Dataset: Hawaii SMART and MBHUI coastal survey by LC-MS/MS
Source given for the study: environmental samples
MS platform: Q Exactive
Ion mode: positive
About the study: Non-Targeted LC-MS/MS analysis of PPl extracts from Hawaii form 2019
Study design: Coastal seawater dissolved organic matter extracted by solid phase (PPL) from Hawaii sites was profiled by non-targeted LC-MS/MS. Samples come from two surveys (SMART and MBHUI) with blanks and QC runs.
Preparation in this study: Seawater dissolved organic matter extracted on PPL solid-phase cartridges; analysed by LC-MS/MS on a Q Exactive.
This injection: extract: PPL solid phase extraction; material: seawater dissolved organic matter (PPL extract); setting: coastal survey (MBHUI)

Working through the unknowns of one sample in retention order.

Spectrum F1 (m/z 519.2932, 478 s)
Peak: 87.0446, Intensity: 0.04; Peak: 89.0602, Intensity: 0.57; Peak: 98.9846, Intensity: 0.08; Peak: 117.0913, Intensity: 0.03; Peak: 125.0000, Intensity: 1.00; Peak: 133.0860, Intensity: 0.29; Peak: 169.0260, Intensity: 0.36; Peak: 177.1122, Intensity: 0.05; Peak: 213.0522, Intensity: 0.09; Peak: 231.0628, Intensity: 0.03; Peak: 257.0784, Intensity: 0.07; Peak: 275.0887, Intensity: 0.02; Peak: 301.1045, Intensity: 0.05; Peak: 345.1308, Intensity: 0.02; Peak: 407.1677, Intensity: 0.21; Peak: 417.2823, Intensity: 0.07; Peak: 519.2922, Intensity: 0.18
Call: By mass alone: 89.0602 C4H9O2+. Tentative formulas, best first: C27H44NaO8+, score 0.23. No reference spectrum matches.

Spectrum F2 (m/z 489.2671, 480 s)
Peak: 89.0603, Intensity: 0.01 C4H9O2+; Peak: 95.0860, Intensity: 0.01 C7H11+; Peak: 107.0859, Intensity: 0.01 C8H11+; Peak: 119.0859, Intensity: 0.01 C9H11+; Peak: 133.1013, Intensity: 0.01; Peak: 135.0806, Intensity: 0.01 C9H11O+; Peak: 183.0993, Intensity: 0.04 C8H16NaO3+; Peak: 197.1150, Intensity: 0.02 C9H18NaO3+; Peak: 201.1100, Intensity: 0.01 C8H18NaO4+; Peak: 215.1252, Intensity: 0.01 C9H20NaO4+; Peak: 227.1257, Intensity: 0.01 C10H20NaO4+; Peak: 241.1410, Intensity: 0.10 C11H22NaO4+; Peak: 259.1519, Intensity: 0.02 C11H24NaO5+; Peak: 271.1148, Intensity: 0.03; Peak: 315.1413, Intensity: 0.08; Peak: 329.1571, Intensity: 0.06 C14H26NaO7+; Peak: 373.1832, Intensity: 0.10 C16H30NaO8+; Peak: 489.2673, Intensity: 1.00 precursor
Call: C22H42NaO10+; most likely C22H42O10 as [M+Na]+. No structure assigned. (p = 0.87)

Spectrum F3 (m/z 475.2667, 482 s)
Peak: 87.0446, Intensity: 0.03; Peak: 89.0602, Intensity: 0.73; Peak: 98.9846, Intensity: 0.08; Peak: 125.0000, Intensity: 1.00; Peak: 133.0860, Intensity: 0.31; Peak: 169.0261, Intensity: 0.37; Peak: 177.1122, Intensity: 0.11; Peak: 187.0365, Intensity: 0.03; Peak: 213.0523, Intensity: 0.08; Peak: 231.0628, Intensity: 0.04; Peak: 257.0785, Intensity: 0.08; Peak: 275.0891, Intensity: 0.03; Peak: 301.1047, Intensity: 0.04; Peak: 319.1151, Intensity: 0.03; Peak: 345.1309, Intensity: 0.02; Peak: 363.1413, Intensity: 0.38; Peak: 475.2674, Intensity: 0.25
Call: By mass alone: 89.0602 C4H9O2+. No formula scored well. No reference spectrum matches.

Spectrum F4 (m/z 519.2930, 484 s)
Peak: 87.0446, Intensity: 0.04; Peak: 89.0603, Intensity: 0.58 C4H9O2+; Peak: 98.9846, Intensity: 0.08 C2H4KO2+; Peak: 117.0912, Intensity: 0.03; Peak: 125.0000, Intensity: 1.00 C4H6KO2+; Peak: 133.0861, Intensity: 0.30; Peak: 169.0261, Intensity: 0.35 C6H10KO3+; Peak: 177.1122, Intensity: 0.06 C8H17O4+; Peak: 213.0523, Intensity: 0.09 C8H14KO4+; Peak: 231.0630, Intensity: 0.03; Peak: 257.0786, Intensity: 0.08 C10H18KO5+; Peak: 275.0886, Intensity: 0.02; Peak: 301.1047, Intensity: 0.05; Peak: 407.1679, Intensity: 0.22 C16H32KO9+; Peak: 417.2822, Intensity: 0.03; Peak: 519.2944, Intensity: 0.21 precursor
Call: C24H48KO9+; most likely C24H48O9 as [M+K]+. No structure assigned. Another ion of the same compound would help confirm this. (p = 0.76)

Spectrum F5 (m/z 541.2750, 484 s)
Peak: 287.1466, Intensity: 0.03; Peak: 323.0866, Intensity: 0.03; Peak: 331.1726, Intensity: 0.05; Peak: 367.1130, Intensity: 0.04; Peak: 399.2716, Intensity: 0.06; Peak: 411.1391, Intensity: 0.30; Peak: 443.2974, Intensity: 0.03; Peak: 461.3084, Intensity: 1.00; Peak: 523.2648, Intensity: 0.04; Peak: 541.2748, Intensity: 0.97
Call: Tentative formulas, best first: C28H46O6PS+, score 0.18. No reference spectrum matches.

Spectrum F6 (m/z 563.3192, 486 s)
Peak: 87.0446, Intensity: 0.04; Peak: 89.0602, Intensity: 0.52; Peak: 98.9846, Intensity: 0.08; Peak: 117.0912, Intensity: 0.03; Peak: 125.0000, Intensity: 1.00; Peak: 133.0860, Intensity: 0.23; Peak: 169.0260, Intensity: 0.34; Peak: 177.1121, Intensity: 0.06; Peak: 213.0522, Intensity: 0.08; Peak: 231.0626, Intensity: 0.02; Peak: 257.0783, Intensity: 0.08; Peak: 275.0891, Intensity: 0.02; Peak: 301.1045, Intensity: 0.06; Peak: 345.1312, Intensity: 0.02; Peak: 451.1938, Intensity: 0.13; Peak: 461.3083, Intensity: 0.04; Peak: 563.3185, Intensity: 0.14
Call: Best ion formula, uncertain: C27H43N6O7+. This spectrum alone may not be enough to confirm it.

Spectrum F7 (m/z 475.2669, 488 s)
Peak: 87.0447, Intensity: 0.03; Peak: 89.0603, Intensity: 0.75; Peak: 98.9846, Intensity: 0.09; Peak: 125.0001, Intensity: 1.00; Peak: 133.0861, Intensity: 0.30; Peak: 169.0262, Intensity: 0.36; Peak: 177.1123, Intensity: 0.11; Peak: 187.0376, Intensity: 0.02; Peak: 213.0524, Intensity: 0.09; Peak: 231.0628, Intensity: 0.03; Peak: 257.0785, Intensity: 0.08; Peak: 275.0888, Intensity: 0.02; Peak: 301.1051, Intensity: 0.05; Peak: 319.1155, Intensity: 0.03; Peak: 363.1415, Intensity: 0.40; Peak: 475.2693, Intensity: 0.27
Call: By mass alone: 89.0603 C4H9O2+. Tentative formulas, best first: C25H40NaO7+, score 0.33. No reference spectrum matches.

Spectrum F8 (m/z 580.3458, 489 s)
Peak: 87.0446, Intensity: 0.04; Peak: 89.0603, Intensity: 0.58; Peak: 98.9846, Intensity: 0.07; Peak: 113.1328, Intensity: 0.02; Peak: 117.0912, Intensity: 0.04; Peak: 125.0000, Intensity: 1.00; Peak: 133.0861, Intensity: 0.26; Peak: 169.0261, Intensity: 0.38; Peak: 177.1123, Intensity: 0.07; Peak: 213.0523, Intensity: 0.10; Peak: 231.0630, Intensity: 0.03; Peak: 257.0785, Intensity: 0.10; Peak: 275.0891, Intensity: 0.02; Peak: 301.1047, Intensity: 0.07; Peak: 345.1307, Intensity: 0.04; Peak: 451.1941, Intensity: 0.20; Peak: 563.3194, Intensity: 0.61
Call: Tentative formulas, best first: C29H51NNaO9+, score 0.66. If right, neutral C29H51NO9, [M+Na]+. Assuming C29H51NNaO9+: peaks explained: 563.3194 C29H48NaO9+, 451.1941 C21H32NaO9+, 177.1123 C8H17O4+, 89.0603 C4H9O2+, 87.0446 C4H7O2+. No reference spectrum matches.

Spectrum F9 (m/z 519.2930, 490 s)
Peak: 87.0447, Intensity: 0.04; Peak: 89.0603, Intensity: 0.56 C4H9O2+; Peak: 98.9846, Intensity: 0.08 C2H4KO2+; Peak: 117.0914, Intensity: 0.03; Peak: 125.0000, Intensity: 1.00 C4H6KO2+; Peak: 133.0861, Intensity: 0.31; Peak: 169.0261, Intensity: 0.36 C6H10KO3+; Peak: 177.1122, Intensity: 0.05 C8H17O4+; Peak: 213.0523, Intensity: 0.09 C8H14KO4+; Peak: 231.0628, Intensity: 0.03; Peak: 257.0784, Intensity: 0.08 C10H18KO5+; Peak: 275.0892, Intensity: 0.02; Peak: 301.1047, Intensity: 0.06; Peak: 345.1310, Intensity: 0.02; Peak: 363.1406, Intensity: 0.02; Peak: 407.1679, Intensity: 0.22 C16H32KO9+; Peak: 519.2938, Intensity: 0.21 precursor
Call: Best ion formula, uncertain: C24H48KO9+. Another ion of the same compound would help confirm this. (p = 0.55)

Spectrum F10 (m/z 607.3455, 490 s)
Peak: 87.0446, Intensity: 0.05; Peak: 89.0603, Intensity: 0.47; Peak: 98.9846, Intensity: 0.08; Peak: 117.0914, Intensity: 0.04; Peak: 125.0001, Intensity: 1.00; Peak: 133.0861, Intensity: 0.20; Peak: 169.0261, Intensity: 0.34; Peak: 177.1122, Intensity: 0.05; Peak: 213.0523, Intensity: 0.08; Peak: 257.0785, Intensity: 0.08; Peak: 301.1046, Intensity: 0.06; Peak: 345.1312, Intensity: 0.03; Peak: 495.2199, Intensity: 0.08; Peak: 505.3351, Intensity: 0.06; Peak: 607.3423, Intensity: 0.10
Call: By mass alone: 89.0603 C4H9O2+, 87.0446 C4H7O2+. Tentative formulas, best first: C31H52NaO10+, score 0.25. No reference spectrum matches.

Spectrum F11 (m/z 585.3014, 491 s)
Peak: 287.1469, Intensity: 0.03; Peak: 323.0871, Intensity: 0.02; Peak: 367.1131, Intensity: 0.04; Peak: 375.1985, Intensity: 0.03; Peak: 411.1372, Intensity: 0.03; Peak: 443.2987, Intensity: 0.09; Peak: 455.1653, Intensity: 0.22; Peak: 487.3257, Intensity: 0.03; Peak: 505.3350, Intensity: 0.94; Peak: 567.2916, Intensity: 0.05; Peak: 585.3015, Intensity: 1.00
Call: Tentative formulas, best first: C30H50O7PS+, score 0.09. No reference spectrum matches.

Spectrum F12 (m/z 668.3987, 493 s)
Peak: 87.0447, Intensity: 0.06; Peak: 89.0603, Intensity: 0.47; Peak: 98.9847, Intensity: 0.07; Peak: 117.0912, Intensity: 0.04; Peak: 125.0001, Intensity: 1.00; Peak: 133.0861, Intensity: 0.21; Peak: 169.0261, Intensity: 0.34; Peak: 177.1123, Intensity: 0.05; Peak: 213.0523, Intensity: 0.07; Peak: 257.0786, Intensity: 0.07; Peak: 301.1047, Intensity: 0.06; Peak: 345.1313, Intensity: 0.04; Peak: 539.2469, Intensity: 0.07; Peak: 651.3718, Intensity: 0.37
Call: By mass alone: 89.0603 C4H9O2+, 87.0447 C4H7O2+. No formula scored well. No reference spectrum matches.

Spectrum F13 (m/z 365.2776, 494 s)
Peak: 95.0860, Intensity: 0.02; Peak: 107.0858, Intensity: 0.01; Peak: 109.1014, Intensity: 0.01; Peak: 126.0527, Intensity: 0.49 C4H9NNaO2+; Peak: 240.2321, Intensity: 0.36 C15H30NO+; Peak: 262.2141, Intensity: 0.48 C15H29NNaO+; Peak: 307.2719, Intensity: 0.64; Peak: 329.1744, Intensity: 0.01; Peak: 347.1858, Intensity: 0.02; Peak: 347.2574, Intensity: 0.02; Peak: 365.2767, Intensity: 1.00 precursor
Call: The ion is C19H38N2NaO3+. Class: Carboxylic acids and derivatives. (p = 0.98)

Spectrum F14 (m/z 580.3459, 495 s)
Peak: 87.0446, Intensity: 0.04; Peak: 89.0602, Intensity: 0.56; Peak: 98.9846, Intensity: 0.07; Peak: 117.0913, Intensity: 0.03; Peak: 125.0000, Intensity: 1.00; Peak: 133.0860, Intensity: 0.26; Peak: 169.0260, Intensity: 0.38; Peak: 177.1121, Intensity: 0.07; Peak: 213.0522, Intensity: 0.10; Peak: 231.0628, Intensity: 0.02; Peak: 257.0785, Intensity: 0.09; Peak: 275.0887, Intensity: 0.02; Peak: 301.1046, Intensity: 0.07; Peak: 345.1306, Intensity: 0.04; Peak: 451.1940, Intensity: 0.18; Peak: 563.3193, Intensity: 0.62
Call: Tentative formulas, best first: C29H51NNaO9+, score 0.65. If right, neutral C29H51NO9, [M+Na]+. Assuming C29H51NNaO9+: main product ions: 563.3193 C29H48NaO9+, 451.1940 C21H32NaO9+, 177.1121 C8H17O4+, 89.0602 C4H9O2+, 87.0446 C4H7O2+. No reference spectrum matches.

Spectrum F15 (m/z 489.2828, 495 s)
Peak: 89.0601, Intensity: 0.02; Peak: 98.9847, Intensity: 0.03; Peak: 107.0858, Intensity: 0.03; Peak: 131.1068, Intensity: 1.00 C7H15O2+; Peak: 139.0156, Intensity: 0.14 C3H8O4P+; Peak: 183.0993, Intensity: 0.09; Peak: 197.0574, Intensity: 0.03; Peak: 197.1149, Intensity: 0.04; Peak: 201.1097, Intensity: 0.04; Peak: 229.0837, Intensity: 0.45 C7H18O6P+; Peak: 241.1408, Intensity: 0.18; Peak: 259.1529, Intensity: 0.03; Peak: 271.1147, Intensity: 0.04; Peak: 315.1414, Intensity: 0.17; Peak: 329.1572, Intensity: 0.11; Peak: 343.2101, Intensity: 0.03; Peak: 359.1835, Intensity: 0.06 C14H32O8P+; Peak: 373.1836, Intensity: 0.17
Call: C21H46O10P+; most likely C21H45O10P as [M+H]+. No structure assigned. Class: Organic phosphoric acids and derivatives. A better scan would help confirm this. (p = 0.85).
Ranked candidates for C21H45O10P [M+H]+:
- tris[3-(3-methoxypropoxy)propyl] phosphate, COCCCOCCCOP(=O)(OCCCOCCCOC)OCCCOCCCOC (0.17)
- COCC(C)OCC(C)OP(=O)(OC(C)COC(C)COC)OC(C)COC(C)COC (in silico) (0.05)
- tris[1-(1-methoxypropoxy)propyl] phosphate, CCC(OC)OC(CC)OP(=O)(OC(CC)OC(CC)OC)OC(CC)OC(CC)OC (0.03)
- something else (0.75)
